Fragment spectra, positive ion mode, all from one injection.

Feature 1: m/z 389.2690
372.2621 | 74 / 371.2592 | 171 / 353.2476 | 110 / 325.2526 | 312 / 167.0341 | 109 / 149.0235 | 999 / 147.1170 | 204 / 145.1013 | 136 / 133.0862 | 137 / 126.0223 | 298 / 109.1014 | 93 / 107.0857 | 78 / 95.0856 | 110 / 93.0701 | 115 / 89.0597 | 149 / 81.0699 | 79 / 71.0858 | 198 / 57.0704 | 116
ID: Neutral losses: H2O to 371.2592, 2 H2O to 353.2476, CH2O2 + H2O to 325.2526. Likely formula C24H36O4 ([M+H]+, ion C24H37O4+). Likely class: Steroids and steroid derivatives. Estimated probability 0.80. Observed at 4.8 min.
Structure candidates for C24H36O4 [M+H]+, most likely first: 3,12-Diketocholanic acid, CC(CCC(=O)O)C1CCC2C3CCC4CC(=O)CCC4(C)C3CC(=O)C12C: 0.46 | 7,12-Dioxo-5beta-cholan-24-oic acid, CC(CCC(=O)O)C1CCC2C3C(=O)CC4CCCCC4(C)C3CC(=O)C12C: 0.04 | other: 0.50

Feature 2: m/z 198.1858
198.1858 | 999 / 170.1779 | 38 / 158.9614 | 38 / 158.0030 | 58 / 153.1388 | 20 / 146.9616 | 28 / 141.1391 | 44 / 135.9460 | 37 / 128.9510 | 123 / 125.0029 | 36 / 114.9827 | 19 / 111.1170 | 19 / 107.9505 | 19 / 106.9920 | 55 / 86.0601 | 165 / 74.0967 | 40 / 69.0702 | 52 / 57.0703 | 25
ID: Best ion formula, uncertain: C12H24NO+. The call may need more than this one scan. Observed at 4.8 min.

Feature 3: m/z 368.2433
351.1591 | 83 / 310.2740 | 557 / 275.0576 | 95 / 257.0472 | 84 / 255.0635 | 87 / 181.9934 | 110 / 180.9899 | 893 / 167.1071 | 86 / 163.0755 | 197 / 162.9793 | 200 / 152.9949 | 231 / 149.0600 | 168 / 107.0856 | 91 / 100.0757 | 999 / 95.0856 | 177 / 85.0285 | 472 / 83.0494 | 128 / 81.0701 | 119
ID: Assigned ions: 163.0755 C10H11O2+, 149.0600 C9H9O2+, 95.0856 C7H11+, 85.0285 C4H5O2+. Best ion formula, uncertain: C20H34NO5+. Estimated probability 0.81. Observed at 4.8 min.

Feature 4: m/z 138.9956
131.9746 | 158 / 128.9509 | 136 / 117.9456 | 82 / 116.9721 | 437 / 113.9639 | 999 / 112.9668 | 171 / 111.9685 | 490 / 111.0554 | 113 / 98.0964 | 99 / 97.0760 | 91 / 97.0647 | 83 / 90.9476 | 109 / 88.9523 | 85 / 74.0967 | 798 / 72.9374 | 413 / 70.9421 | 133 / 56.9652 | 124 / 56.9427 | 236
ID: Likely inorganic or metal-containing ion. Estimated probability 0.80. Observed at 4.9 min.

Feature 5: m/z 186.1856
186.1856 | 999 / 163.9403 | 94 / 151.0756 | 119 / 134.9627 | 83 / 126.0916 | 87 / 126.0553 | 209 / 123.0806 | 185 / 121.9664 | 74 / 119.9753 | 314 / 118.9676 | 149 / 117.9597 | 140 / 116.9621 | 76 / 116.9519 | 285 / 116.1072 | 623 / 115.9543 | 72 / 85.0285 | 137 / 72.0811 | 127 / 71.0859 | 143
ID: Fragments: 116.1072 C6H14NO+, 71.0859 C5H11+. Likely formula C11H23NO ([M+H]+, ion C11H24NO+). Observed at 4.9 min.

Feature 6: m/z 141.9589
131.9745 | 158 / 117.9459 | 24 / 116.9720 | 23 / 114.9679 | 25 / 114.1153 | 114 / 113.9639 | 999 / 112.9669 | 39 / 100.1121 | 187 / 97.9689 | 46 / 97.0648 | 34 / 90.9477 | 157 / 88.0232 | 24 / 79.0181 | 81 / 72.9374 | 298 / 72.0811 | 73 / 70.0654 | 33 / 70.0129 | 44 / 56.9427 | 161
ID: Likely inorganic or metal-containing ion. Estimated probability 0.80. Observed at 4.9 min.

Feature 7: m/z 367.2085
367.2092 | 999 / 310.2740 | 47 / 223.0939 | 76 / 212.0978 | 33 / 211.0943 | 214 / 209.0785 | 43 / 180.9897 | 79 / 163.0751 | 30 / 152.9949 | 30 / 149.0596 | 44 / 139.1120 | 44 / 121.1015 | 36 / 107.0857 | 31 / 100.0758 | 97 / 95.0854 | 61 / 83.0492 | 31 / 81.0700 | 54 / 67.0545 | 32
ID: Best ion formula, uncertain: C18H32NaO6+. This scan alone may not settle the call. Estimated probability 0.89. Observed at 4.9 min.

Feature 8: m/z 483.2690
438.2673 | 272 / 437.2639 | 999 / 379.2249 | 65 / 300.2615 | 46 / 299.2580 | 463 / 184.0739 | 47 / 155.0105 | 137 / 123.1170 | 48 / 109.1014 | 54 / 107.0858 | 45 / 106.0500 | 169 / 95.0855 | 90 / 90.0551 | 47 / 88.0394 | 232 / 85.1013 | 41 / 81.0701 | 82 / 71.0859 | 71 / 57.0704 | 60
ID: Neutral losses: CH2O2 to 437.2639. Small ions: 109.1014 C8H13+, 106.0500 C3H8NO3+, 95.0855 C7H11+, 88.0394 C3H6NO2+, 81.0701 C6H9+, 71.0859 C5H11+, 57.0704 C4H9+. Observed at 5.0 min.

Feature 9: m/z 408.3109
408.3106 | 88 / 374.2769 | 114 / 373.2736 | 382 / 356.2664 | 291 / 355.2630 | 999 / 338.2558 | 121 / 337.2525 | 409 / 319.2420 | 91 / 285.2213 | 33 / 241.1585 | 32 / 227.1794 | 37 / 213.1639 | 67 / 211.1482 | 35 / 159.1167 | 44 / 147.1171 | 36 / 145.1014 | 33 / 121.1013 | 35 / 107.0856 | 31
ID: Neutral losses: H2O + NH3 to 373.2736. Fragments: 373.2736 C24H37O3+, 355.2630 C24H35O2+, 337.2525 C24H33O+. Tentatively 7alpha-hydroxy-3-oxo-5beta-cholan-24-oate, CC(CCC(=O)O)C1CCC2C3C(O)CC4CC(=O)CCC4(C)C3CCC12C or a related isomer (C24H38O4, [M+NH4]+). Likely class: Steroids and steroid derivatives. Estimated probability 0.68. Observed at 5.0 min.
Structure candidates for C24H38O4 [M+NH4]+, most likely first: 7alpha-hydroxy-3-oxo-5beta-cholan-24-oate, CC(CCC(=O)O)C1CCC2C3C(O)CC4CC(=O)CCC4(C)C3CCC12C: 0.41 | 12alpha-hydroxy-3-oxo-5beta-cholan-24-oate, CC(CCC(=O)O)C1CCC2C3CCC4CC(=O)CCC4(C)C3CC(O)C12C: 0.24 | 3beta-Hydroxy-11-oxo-5beta-cholan-24-oic Acid, CC(CCC(=O)O)C1CCC2C3CCC4CC(O)CCC4(C)C3C(=O)CC12C: 0.06 | CC(CCC(=O)O)C1CCC2C3CC(=O)C4CC(O)CCC4(C)C3CCC12C: 0.05 | other: 0.24

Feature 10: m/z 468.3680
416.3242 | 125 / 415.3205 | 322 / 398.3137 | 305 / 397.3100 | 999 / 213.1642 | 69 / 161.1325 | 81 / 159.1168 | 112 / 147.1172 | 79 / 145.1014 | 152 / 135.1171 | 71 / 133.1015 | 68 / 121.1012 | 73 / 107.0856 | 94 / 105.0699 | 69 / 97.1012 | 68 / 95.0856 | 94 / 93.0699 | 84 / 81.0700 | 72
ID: Likely trihydroxycholestanoic acid, CC(CCCC(C)C1CCC2C3C(O)CC4CC(O)CCC4(C)C3CC(O)C12C)C(=O)O (C27H46O5, [M+NH4]+). Estimated probability 0.77. Observed at 5.0 min.
Structure candidates for C27H46O5 [M+NH4]+, most likely first: trihydroxycholestanoic acid, CC(CCCC(C)C1CCC2C3C(O)CC4CC(O)CCC4(C)C3CC(O)C12C)C(=O)O: 0.77 | CC(CCCC(C)C1CC(O)C2C3C(O)CC4CC(O)CCC4(C)C3CCC12C)C(=O)O: 0.03 | other: 0.20

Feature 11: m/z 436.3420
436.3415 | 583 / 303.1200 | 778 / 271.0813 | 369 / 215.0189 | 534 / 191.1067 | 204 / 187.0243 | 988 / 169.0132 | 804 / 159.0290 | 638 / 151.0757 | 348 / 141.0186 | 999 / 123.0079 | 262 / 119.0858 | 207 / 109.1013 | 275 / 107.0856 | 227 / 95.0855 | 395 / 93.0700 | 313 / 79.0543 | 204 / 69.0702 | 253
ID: Best ion formula, uncertain: C26H46NO4+. This scan alone may not settle the call. Estimated probability 0.84. Observed at 5.0 min.
Structure candidates for C26H42O4 [M+NH4]+, most likely first: Maxacalcitol, C=C1C(=CC=C2CCCC3(C)C2CCC3C(C)OCCC(C)(C)O)CC(O)CC1O: 0.25 | other: 0.75

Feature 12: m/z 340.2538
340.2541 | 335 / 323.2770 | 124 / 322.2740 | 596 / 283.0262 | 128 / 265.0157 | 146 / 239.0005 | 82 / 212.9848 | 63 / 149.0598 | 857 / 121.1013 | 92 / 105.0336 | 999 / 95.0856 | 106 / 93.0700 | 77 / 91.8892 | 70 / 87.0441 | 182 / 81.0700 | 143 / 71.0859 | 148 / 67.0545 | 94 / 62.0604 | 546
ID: Small ions: 121.1013 C9H13+, 95.0856 C7H11+, 93.0700 C7H9+, 87.0441 C4H7O2+, 81.0700 C6H9+, 71.0859 C5H11+, 67.0545 C5H7+, 62.0604 C2H8NO+. Observed at 5.0 min.

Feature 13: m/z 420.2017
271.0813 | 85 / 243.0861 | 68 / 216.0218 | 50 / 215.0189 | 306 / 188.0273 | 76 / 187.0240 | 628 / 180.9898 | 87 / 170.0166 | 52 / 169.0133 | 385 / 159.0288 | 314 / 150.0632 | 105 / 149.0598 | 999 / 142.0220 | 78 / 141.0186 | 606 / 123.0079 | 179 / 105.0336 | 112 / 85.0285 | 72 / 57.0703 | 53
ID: Fragments: 215.0189 C8H7O7+, 187.0240 C7H7O6+, 169.0133 C7H5O5+, 159.0288 C6H7O5+, 149.0598 C9H9O2+, 141.0186 C6H5O4+. Likely 2-[2-[2-(2-benzoyloxyethoxy)ethoxy]ethoxy]ethyl benzoate, O=C(OCCOCCOCCOCCOC(=O)c1ccccc1)c1ccccc1 (C22H26O7, [M+NH4]+). Estimated probability 0.72. Observed at 5.0 min.
Structure candidates for C22H26O7 [M+NH4]+, most likely first: 2-[2-[2-(2-benzoyloxyethoxy)ethoxy]ethoxy]ethyl benzoate, O=C(OCCOCCOCCOCCOC(=O)c1ccccc1)c1ccccc1: 0.72 | other: 0.28

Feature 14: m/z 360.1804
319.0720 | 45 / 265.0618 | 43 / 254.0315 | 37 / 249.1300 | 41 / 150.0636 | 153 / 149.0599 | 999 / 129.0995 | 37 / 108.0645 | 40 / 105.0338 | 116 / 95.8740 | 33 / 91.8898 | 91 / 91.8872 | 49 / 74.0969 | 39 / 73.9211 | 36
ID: Best ion formula, uncertain: C20H26NO5+. This scan alone may not settle the call. Estimated probability 0.79. Observed at 5.0 min.

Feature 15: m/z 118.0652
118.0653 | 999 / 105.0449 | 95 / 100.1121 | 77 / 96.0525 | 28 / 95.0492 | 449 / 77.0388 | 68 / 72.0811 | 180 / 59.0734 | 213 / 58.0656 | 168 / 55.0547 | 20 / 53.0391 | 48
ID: Main product ions: 77.0388 C6H5+, 53.0391 C4H5+. Ion formula C8H8N+; adduct and structure open. Observed at 5.1 min.

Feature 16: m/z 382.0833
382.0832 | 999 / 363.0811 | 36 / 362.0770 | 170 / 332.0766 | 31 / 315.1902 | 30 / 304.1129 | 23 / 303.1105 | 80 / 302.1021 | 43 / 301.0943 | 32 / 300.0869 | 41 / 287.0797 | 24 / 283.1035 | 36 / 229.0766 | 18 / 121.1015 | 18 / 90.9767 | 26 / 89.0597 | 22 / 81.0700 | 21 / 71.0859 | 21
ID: Neutral losses: HF to 362.0770. Main product ions: 362.0770 C17H14F2N3O2S+, 303.1105 C17H14F3N2+. Likely celecoxib, Cc1ccc(-c2cc(C(F)(F)F)nn2-c2ccc(S(N)(=O)=O)cc2)cc1 (C17H14F3N3O2S, [M+H]+). Likely class: Azoles. Estimated probability 0.78. Observed at 5.1 min.
Structure candidates for C17H14F3N3O2S [M+H]+, most likely first: celecoxib, Cc1ccc(-c2cc(C(F)(F)F)nn2-c2ccc(S(N)(=O)=O)cc2)cc1: 0.78 | Cc1cccc(-c2cc(C(F)(F)F)nn2-c2ccc(S(N)(=O)=O)cc2)c1: 0.12 | other: 0.10

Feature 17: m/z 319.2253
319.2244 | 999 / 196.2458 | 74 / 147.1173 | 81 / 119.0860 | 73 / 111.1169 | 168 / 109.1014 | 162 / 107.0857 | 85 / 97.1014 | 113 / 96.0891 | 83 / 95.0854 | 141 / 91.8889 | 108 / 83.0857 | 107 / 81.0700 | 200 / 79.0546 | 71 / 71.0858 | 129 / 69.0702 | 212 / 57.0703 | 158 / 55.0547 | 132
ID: Best ion formula, uncertain: C18H32NaO3+. Another ion of the same compound would help confirm this. Estimated probability 0.82. Observed at 5.1 min.

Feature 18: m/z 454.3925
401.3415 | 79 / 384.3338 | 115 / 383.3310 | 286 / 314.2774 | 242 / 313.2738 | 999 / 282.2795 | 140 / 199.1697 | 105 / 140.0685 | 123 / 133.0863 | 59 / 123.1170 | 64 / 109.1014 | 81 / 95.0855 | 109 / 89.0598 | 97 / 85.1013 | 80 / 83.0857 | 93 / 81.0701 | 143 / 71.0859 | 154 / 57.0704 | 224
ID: Small ions: 109.1014 C8H13+, 95.0855 C7H11+, 89.0598 C4H9O2+, 85.1013 C6H13+, 83.0857 C6H11+, 81.0701 C6H9+, 71.0859 C5H11+, 57.0704 C4H9+. Observed at 5.1 min.

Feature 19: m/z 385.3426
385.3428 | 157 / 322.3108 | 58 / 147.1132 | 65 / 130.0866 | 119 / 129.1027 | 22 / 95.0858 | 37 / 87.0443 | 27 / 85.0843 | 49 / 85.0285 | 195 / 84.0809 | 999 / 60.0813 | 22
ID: Main product ions: 85.0285 C4H5O2+, 84.0809 C5H10N+. Likely formula C22H44N2O3 ([M+H]+, ion C22H45N2O3+). Estimated probability 0.95. Observed at 5.1 min.
Structure candidates for C22H44N2O3 [M+H]+, most likely first: 2-amino-6-(hexadecanoylamino)hexanoic acid, CCCCCCCCCCCCCCCC(=O)NCCCCC(N)C(=O)O: 0.18 | Lys-C16:0, CCCCCCCCCCCCCCCC(=O)NC(CCCCN)C(=O)O: 0.12 | other: 0.70

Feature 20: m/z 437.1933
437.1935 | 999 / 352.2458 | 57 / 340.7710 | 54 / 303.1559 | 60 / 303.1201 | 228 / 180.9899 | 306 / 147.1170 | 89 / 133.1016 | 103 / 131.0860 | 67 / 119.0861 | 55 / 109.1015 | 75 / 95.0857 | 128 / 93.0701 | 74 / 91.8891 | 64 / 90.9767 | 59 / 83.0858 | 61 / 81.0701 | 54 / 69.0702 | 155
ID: Fragment formulas: 303.1201 C15H20NaO5+, 147.1170 C11H15+, 133.1016 C10H13+, 109.1015 C8H13+, 95.0857 C7H11+, 69.0702 C5H9+. Best ion formula, uncertain: C24H30NaO6+. Estimated probability 0.66. Observed at 5.2 min.

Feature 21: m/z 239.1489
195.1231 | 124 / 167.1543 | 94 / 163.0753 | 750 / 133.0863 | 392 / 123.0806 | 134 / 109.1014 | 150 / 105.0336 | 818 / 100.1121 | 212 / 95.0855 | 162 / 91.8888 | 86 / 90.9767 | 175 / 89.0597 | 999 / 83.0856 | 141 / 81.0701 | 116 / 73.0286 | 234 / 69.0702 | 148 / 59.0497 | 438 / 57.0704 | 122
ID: Fragments: 133.0863 C6H13O3+, 105.0336 C7H5O+, 95.0855 C7H11+, 89.0597 C4H9O2+, 73.0286 C3H5O2+, 59.0497 C3H7O+. Tentatively pentaethylene glycol, OCCOCCOCCOCCOCCO (C10H22O6, [M+H]+). Estimated probability 0.52. Observed at 5.2 min.
Structure candidates for C10H22O6 [M+H]+, most likely first: pentaethylene glycol, OCCOCCOCCOCCOCCO: 0.52 | other: 0.48

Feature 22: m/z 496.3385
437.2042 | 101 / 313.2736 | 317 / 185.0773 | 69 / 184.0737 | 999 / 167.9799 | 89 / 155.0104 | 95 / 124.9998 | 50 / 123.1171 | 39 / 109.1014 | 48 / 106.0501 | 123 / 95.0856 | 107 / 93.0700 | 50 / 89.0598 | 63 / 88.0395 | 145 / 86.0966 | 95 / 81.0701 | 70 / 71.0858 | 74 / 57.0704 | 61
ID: Best ion formula, uncertain: C24H51NO7P+. Estimated probability 0.81. Observed at 5.2 min.

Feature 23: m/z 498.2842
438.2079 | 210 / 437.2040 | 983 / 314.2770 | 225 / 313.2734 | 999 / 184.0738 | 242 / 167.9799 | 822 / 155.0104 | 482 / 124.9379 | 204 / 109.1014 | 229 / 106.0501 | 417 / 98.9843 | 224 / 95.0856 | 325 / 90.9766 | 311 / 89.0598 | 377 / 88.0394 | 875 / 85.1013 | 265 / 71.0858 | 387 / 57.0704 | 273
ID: Probably LPS 16:0, C22H44NO9P, as [M+H]+. Estimated probability 0.78. Observed at 5.2 min.

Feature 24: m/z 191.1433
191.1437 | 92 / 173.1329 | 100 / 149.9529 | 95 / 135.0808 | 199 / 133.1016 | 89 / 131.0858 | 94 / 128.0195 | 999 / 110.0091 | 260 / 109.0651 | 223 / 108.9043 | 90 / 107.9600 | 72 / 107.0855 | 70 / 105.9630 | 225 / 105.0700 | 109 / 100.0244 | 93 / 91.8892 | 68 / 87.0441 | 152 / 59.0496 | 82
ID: Neutral losses: H2O to 173.1329, C4H8 to 135.0808. Assigned ions: 135.0808 C9H11O+, 109.0651 C7H9O+. Best ion formula, uncertain: C13H19O+. Some main peaks are unassigned, so the spectrum may be mixed. Observed at 5.2 min.

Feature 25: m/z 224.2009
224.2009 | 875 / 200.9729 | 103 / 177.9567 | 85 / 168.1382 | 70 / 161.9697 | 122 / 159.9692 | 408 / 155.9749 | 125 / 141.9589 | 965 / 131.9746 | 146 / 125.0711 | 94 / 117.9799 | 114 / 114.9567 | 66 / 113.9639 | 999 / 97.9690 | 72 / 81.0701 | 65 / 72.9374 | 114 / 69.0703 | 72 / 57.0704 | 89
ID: Fragment formulas: 69.0703 C5H9+, 57.0704 C4H9+. Ion formula C14H26NO+; adduct and structure open. Some main peaks are unassigned, so the spectrum may be mixed. Observed at 5.2 min.

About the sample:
Source: Homo sapiens
Instrument: Q Exactive
Study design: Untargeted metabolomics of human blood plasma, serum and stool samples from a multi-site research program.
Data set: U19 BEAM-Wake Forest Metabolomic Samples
